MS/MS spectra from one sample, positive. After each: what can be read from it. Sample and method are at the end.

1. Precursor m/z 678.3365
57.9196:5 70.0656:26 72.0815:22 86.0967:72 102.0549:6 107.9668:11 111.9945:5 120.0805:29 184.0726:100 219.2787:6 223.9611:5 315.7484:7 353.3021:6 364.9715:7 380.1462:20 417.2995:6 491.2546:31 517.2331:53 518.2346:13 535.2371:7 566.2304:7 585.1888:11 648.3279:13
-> Low-mass fragments fit 120.0805 C8H10N+, 102.0549 C4H8NO2+, 86.0967 C5H12N+, 72.0815 C4H10N+, 70.0656 C4H8N+. Often a marker: 120.0805 (phenylalanine immonium), 70.0656 (proline immonium); isomers are possible. Formula: undetermined. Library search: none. RT = 759 s

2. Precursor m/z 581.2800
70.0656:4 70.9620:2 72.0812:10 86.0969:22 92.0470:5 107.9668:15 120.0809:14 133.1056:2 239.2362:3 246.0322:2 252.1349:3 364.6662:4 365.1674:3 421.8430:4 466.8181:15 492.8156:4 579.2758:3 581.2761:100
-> Low-mass fragments fit 120.0809 C8H10N+, 86.0969 C5H12N+, 72.0812 C4H10N+, 70.0656 C4H8N+. Often a marker: 120.0809 (phenylalanine immonium), 86.0969 (leucine or isoleucine immonium), 70.0656 (proline immonium); isomers are possible. Formula: undetermined. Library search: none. RT = 752 s

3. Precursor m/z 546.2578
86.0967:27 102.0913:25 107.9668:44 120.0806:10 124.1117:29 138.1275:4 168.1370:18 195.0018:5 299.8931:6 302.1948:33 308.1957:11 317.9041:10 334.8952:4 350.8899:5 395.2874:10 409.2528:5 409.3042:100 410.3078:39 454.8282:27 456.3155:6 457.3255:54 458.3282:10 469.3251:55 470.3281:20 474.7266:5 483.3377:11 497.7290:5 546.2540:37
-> Low-mass fragments fit 124.1117 C8H14N+, 120.0806 C8H10N+, 86.0967 C5H12N+. Often a marker: 86.0967 (leucine or isoleucine immonium); isomers are possible. Formula: undetermined. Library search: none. RT = 749 s

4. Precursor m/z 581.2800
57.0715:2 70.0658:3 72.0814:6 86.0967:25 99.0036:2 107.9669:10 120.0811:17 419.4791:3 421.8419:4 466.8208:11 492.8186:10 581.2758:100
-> Low-mass fragments fit 120.0811 C8H10N+, 86.0967 C5H12N+, 72.0814 C4H10N+, 70.0658 C4H8N+. Often a marker: 120.0811 (phenylalanine immonium), 86.0967 (leucine or isoleucine immonium); isomers are possible. Formula: undetermined. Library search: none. RT = 760 s

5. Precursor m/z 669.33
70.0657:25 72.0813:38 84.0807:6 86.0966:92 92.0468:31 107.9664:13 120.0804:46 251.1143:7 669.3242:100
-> Low-mass fragments fit 120.0804 C8H10N+, 86.0966 C5H12N+, 84.0807 C5H10N+, 72.0813 C4H10N+, 70.0657 C4H8N+. Often a marker: 120.0804 (phenylalanine immonium), 86.0966 (leucine or isoleucine immonium), 70.0657 (proline immonium); isomers are possible. Formula: undetermined. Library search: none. RT = 748 s

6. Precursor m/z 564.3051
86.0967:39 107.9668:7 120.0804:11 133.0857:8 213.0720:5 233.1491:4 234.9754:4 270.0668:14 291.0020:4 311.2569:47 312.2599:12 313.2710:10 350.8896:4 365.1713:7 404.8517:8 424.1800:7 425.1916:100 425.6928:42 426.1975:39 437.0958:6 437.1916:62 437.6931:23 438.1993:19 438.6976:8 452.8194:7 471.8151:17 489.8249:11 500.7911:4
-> Low-mass fragments fit 120.0804 C8H10N+, 86.0967 C5H12N+. Often a marker: 86.0967 (leucine or isoleucine immonium); isomers are possible. Formula: undetermined. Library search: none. RT = 751 s

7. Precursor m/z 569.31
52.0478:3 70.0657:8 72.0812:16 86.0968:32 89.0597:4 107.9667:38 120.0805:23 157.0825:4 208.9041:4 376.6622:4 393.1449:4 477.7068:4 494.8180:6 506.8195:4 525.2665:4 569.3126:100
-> Low-mass fragments fit 120.0805 C8H10N+, 89.0597 C4H9O2+, 86.0968 C5H12N+, 72.0812 C4H10N+, 70.0657 C4H8N+. Often a marker: 120.0805 (phenylalanine immonium), 86.0968 (leucine or isoleucine immonium), 70.0657 (proline immonium); isomers are possible. Formula: undetermined. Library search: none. RT = 757 s

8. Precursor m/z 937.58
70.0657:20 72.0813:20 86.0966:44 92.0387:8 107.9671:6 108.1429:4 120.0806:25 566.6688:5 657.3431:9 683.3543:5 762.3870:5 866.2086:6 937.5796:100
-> Low-mass fragments fit 120.0806 C8H10N+, 86.0966 C5H12N+, 72.0813 C4H10N+, 70.0657 C4H8N+. Often a marker: 120.0806 (phenylalanine immonium), 86.0966 (leucine or isoleucine immonium), 70.0657 (proline immonium); isomers are possible. Formula: undetermined. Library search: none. RT = 755 s

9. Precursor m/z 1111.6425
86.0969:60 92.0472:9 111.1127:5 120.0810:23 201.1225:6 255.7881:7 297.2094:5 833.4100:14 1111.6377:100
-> Low-mass fragments fit 120.0810 C8H10N+, 86.0969 C5H12N+. Often a marker: 120.0810 (phenylalanine immonium), 86.0969 (leucine or isoleucine immonium); isomers are possible. Formula: undetermined. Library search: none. RT = 752 s

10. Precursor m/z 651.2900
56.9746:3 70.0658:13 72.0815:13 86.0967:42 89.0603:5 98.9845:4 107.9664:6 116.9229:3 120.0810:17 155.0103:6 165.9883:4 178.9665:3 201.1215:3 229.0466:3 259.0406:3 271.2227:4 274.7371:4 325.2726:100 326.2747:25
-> Low-mass fragments fit 120.0810 C8H10N+, 86.0967 C5H12N+, 72.0815 C4H10N+, 70.0658 C4H8N+. Often a marker: 120.0810 (phenylalanine immonium), 86.0967 (leucine or isoleucine immonium); isomers are possible. Formula: undetermined. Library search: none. RT = 754 s

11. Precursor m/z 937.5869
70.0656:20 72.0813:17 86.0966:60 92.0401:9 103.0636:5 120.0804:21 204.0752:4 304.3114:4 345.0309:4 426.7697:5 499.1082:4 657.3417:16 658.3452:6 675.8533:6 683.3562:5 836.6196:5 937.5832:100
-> Low-mass fragments fit 120.0804 C8H10N+, 86.0966 C5H12N+, 72.0813 C4H10N+, 70.0656 C4H8N+. Often a marker: 120.0804 (phenylalanine immonium), 86.0966 (leucine or isoleucine immonium), 70.0656 (proline immonium); isomers are possible. Formula: undetermined. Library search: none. RT = 749 s

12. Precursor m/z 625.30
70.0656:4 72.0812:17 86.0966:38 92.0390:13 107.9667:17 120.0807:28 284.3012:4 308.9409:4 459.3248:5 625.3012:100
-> Low-mass fragments fit 120.0807 C8H10N+, 86.0966 C5H12N+, 72.0812 C4H10N+, 70.0656 C4H8N+. Often a marker: 120.0807 (phenylalanine immonium), 86.0966 (leucine or isoleucine immonium); isomers are possible. Formula: undetermined. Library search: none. RT = 762 s

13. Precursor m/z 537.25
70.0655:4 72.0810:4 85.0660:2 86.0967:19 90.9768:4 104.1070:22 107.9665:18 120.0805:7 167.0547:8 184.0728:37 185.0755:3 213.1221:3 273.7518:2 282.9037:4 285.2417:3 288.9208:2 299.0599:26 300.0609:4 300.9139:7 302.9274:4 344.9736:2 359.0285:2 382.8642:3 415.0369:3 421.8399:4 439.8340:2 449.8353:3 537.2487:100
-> Low-mass fragments fit 120.0805 C8H10N+, 104.1070 C5H14NO+, 86.0967 C5H12N+, 72.0810 C4H10N+, 70.0655 C4H8N+. Often a marker: 120.0805 (phenylalanine immonium), 104.1070 (choline); isomers are possible. Formula: undetermined. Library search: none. RT = 752 s

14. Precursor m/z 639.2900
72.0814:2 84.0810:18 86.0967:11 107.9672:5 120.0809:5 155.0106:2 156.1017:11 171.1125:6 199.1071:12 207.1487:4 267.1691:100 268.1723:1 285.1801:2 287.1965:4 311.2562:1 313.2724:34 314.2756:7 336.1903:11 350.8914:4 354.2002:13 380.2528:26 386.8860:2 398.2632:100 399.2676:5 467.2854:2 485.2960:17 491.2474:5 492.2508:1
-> Low-mass fragments fit 120.0809 C8H10N+, 86.0967 C5H12N+, 84.0810 C5H10N+. Often a marker: 84.0810 (lysine or pipecolate immonium); isomers are possible. Formula: undetermined. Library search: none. RT = 763 s

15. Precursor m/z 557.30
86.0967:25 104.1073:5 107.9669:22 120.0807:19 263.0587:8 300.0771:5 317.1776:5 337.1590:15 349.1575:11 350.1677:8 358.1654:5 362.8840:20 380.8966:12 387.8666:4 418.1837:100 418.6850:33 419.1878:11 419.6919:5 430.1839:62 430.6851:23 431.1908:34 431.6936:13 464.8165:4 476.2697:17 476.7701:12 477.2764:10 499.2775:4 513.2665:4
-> Low-mass fragments fit 120.0807 C8H10N+, 86.0967 C5H12N+. Often a marker: 120.0807 (phenylalanine immonium), 86.0967 (leucine or isoleucine immonium); isomers are possible. Formula: undetermined. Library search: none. RT = 756 s

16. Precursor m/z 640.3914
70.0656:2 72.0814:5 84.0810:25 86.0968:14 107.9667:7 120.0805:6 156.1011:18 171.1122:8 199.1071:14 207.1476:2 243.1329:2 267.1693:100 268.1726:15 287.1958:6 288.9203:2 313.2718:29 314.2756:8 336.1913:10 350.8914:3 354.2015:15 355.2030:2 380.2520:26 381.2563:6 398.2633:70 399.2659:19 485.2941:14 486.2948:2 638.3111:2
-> Low-mass fragments fit 120.0805 C8H10N+, 86.0968 C5H12N+, 84.0810 C5H10N+. Often a marker: 84.0810 (lysine or pipecolate immonium); isomers are possible. Formula: undetermined. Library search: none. RT = 761 s

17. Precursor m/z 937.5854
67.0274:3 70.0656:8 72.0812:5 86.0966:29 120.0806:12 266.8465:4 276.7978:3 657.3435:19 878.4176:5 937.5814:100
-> Low-mass fragments fit 120.0806 C8H10N+, 86.0966 C5H12N+, 72.0812 C4H10N+, 70.0656 C4H8N+. Often a marker: 120.0806 (phenylalanine immonium), 86.0966 (leucine or isoleucine immonium), 70.0656 (proline immonium); isomers are possible. Formula: undetermined. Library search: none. RT = 762 s

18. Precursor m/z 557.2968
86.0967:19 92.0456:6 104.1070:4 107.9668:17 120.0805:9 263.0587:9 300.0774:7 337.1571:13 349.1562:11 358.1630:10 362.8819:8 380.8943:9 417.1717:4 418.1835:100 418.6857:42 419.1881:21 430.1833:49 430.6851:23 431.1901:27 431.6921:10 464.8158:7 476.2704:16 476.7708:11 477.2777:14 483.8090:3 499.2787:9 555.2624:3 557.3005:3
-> Low-mass fragments fit 120.0805 C8H10N+, 86.0967 C5H12N+. Often a marker: 86.0967 (leucine or isoleucine immonium); isomers are possible. Formula: undetermined. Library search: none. RT = 766 s

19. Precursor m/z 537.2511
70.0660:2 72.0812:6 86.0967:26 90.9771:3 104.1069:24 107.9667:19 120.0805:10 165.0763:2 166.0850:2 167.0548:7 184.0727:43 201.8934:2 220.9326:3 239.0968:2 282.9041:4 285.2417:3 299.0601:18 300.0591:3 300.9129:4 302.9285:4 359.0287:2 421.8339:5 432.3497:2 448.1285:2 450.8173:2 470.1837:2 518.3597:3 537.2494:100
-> Low-mass fragments fit 120.0805 C8H10N+, 104.1069 C5H14NO+, 86.0967 C5H12N+, 72.0812 C4H10N+. Often a marker: 120.0805 (phenylalanine immonium), 104.1069 (choline); isomers are possible. Formula: undetermined. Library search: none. RT = 759 s

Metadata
Sample origin: Nostoc punctiforme
Mass spectrometer: Q Exactive
Preparation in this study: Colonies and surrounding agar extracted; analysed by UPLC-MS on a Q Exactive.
Genotype: wild type
Extract: agar surrounding colonies
Strain: ATCC 29133 (PCC 73102)
Project: Nostoc punctiforme ATCC 29133
MassIVE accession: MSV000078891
